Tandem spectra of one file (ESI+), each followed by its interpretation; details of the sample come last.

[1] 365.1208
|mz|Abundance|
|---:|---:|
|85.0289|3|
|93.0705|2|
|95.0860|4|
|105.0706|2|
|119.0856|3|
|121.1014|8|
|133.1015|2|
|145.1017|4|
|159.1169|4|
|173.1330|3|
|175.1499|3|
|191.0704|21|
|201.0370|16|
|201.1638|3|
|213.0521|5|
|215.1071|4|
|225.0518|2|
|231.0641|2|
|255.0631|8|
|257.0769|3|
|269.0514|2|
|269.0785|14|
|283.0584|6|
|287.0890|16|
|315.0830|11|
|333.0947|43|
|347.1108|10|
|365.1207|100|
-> Tentative composition C16H22NaO8+. Elutes at 3.4 min.
Fragment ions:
- 85.0289 C4H5O2+
- 93.0705 C7H9+
- 95.0860 C7H11+
- 105.0706 C8H9+
- 119.0856 C9H11+
- 121.1014 C9H13+
- 133.1015 C10H13+
- 145.1017 C11H13+
- 159.1169 C12H15+
- 173.1330 C13H17+
- 191.0704 C11H11O3+
- 201.0370 C6H10NaO6+
- 213.0521 C11H10NaO3+
- 215.1071 C14H15O2+
- 231.0641 C11H12NaO4+
- 287.0890 C14H16NaO5+
- 333.0947 C15H18NaO7+
- 347.1108 C16H20NaO7+
- 365.1207 C16H22NaO8+ precursor

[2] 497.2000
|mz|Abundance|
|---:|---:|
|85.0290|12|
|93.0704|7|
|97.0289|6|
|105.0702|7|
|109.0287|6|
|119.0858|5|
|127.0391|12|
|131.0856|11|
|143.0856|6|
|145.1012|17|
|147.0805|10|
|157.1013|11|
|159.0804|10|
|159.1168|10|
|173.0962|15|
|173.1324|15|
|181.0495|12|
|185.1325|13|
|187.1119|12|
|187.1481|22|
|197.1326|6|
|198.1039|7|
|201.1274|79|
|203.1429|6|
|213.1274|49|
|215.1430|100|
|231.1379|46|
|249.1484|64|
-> C24H33O11+; most likely C24H32O11 as [M+H]+. No structure assigned. Elutes at 3.5 min.
Fragment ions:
- 85.0290 C4H5O2+
- 93.0704 C7H9+
- 97.0289 C5H5O2+
- 105.0702 C8H9+
- 109.0287 C6H5O2+
- 119.0858 C9H11+
- 127.0391 C6H7O3+
- 131.0856 C10H11+
- 143.0856 C11H11+
- 145.1012 C11H13+
- 147.0805 C10H11O+
- 157.1013 C12H13+
- 159.0804 C11H11O+
- 159.1168 C12H15+
- 173.0962 C12H13O+
- 173.1324 C13H17+
- 181.0495 C9H9O4+
- 185.1325 C14H17+
- 187.1119 C13H15O+
- 187.1481 C14H19+
- 197.1326 C15H17+
- 201.1274 C14H17O+
- 203.1429 C14H19O+
- 213.1274 C15H17O+
- 215.1430 C15H19O+
- 231.1379 C15H19O2+
- 249.1484 C15H21O3+

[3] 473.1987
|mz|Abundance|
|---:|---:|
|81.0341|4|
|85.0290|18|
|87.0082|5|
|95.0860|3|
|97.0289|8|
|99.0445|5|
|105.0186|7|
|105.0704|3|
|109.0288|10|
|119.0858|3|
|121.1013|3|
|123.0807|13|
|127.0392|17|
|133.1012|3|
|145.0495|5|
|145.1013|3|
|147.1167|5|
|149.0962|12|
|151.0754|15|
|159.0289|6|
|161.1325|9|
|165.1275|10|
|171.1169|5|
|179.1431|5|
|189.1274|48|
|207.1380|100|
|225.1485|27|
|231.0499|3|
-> C20H34NaO11+; most likely C20H34O11 as [M+Na]+. No structure assigned. A better scan would help confirm this. Elutes at 3.5 min.
Fragment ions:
- 81.0341 C5H5O+
- 85.0290 C4H5O2+
- 87.0082 C3H3O3+
- 97.0289 C5H5O2+
- 99.0445 C5H7O2+
- 105.0186 C3H5O4+
- 109.0288 C6H5O2+
- 123.0807 C8H11O+
- 127.0392 C6H7O3+
- 145.0495 C6H9O4+
- 147.1167 C11H15+
- 149.0962 C10H13O+
- 151.0754 C9H11O2+
- 159.0289 C6H7O5+
- 161.1325 C12H17+
- 165.1275 C11H17O+
- 171.1169 C13H15+
- 179.1431 C12H19O+
- 189.1274 C13H17O+
- 207.1380 C13H19O2+
- 225.1485 C13H21O3+

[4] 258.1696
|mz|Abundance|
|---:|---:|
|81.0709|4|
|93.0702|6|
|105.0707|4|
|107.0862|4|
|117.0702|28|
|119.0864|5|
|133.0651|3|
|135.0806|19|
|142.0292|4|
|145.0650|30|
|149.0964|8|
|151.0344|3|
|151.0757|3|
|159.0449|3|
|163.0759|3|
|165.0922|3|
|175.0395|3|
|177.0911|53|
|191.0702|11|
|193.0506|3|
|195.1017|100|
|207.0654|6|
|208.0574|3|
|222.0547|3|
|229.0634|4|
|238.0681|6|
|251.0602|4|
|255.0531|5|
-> C13H24NO4+; most likely C13H20O4 as [M+NH4]+. No structure assigned. Elutes at 3.5 min.
Fragment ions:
- 93.0702 C7H9+
- 117.0702 C9H9+
- 119.0864 C9H11+
- 135.0806 C9H11O+
- 145.0650 C10H9O+
- 149.0964 C10H13O+
- 177.0911 C11H13O2+
- 195.1017 C11H15O3+

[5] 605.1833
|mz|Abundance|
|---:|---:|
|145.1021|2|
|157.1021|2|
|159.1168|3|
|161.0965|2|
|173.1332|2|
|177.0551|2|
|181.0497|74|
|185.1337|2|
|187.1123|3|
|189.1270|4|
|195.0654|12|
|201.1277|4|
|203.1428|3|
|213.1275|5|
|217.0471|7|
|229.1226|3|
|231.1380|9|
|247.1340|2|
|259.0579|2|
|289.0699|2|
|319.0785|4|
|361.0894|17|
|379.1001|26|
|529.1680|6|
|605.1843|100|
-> C27H34NaO14+; most likely C27H34O14 as [M+Na]+. No structure assigned. A better scan would help confirm this. Elutes at 3.5 min.
Fragment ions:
- 159.1168 C12H15+
- 181.0497 C9H9O4+
- 189.1270 C13H17O+
- 195.0654 C10H11O4+
- 201.1277 C14H17O+
- 203.1428 C14H19O+
- 213.1275 C15H17O+
- 217.0471 C10H10NaO4+
- 229.1226 C15H17O2+
- 231.1380 C15H19O2+
- 319.0785 C14H16NaO7+
- 361.0894 C16H18NaO8+
- 379.1001 C16H20NaO9+
- 529.1680 C25H30NaO11+
- 605.1843 C27H34NaO14+ precursor

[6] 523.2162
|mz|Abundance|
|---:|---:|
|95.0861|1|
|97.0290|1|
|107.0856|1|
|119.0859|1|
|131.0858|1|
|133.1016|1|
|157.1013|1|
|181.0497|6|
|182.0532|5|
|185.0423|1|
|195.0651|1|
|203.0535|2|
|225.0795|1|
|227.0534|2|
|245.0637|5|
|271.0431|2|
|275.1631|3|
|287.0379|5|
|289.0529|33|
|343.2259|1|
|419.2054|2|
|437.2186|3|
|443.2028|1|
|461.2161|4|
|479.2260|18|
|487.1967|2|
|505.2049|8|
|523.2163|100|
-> C24H36NaO11+; most likely C24H36O11 as [M+Na]+. No structure assigned. Elutes at 3.6 min.
Fragment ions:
- 95.0861 C7H11+
- 181.0497 C9H9O4+
- 203.0535 C6H12NaO6+
- 227.0534 C8H12NaO6+
- 245.0637 C8H14NaO7+
- 271.0431 C9H12NaO8+
- 275.1631 C15H24NaO3+
- 287.0379 C9H12NaO9+
- 289.0529 C9H14NaO9+
- 419.2054 C21H32NaO7+
- 437.2186 C23H33O8+
- 461.2161 C23H34NaO8+
- 479.2260 C23H36NaO9+
- 505.2049 C24H34NaO10+
- 523.2163 C24H36NaO11+ precursor

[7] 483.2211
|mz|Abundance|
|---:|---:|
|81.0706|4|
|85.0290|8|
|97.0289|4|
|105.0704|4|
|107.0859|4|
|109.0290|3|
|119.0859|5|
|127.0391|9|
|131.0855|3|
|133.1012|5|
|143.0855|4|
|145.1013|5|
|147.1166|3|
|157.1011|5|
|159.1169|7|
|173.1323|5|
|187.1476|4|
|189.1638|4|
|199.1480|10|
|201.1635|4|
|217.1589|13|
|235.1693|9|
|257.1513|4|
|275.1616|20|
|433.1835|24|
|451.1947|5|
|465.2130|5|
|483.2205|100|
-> Mass differences fit CH4O to 451.1947, C12H20O10 to 159.1169. Small ions: 173.1323 C13H17+, 159.1169 C12H15+, 157.1011 C12H13+, 147.1166 C11H15+, 145.1013 C11H13+, 143.0855 C11H11+, 133.1012 C10H13+, 131.0855 C10H11+, 127.0391 C6H7O3+, 119.0859 C9H11+, 109.0290 C6H5O2+, 107.0859 C8H11+, 105.0704 C8H9+, 97.0289 C5H5O2+, 85.0290 C4H5O2+, 81.0706 C6H9+. Candidate ion formulas, none certain: C22H36NaO10+ 0.27. Elutes at 3.6 min.

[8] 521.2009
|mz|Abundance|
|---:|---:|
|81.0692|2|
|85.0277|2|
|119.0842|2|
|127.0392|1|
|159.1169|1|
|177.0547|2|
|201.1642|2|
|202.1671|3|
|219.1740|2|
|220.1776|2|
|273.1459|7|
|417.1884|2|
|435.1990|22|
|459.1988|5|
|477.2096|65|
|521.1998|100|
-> Tentative composition C24H34NaO11+. A better scan would help confirm this. Elutes at 3.6 min.
Fragment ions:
- 273.1459 C15H22NaO3+
- 435.1990 C21H32NaO8+
- 459.1988 C23H32NaO8+
- 477.2096 C23H34NaO9+
- 521.1998 C24H34NaO11+ precursor

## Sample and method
Organism: Stachytarpheta cayennensis
Acquired on: Q Exactive
Material: plant
Method: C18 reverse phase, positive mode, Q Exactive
Latitude and longitude as deposited: 21.63 N, 158.04 W
Extract: methanol-water (4:1)
Study: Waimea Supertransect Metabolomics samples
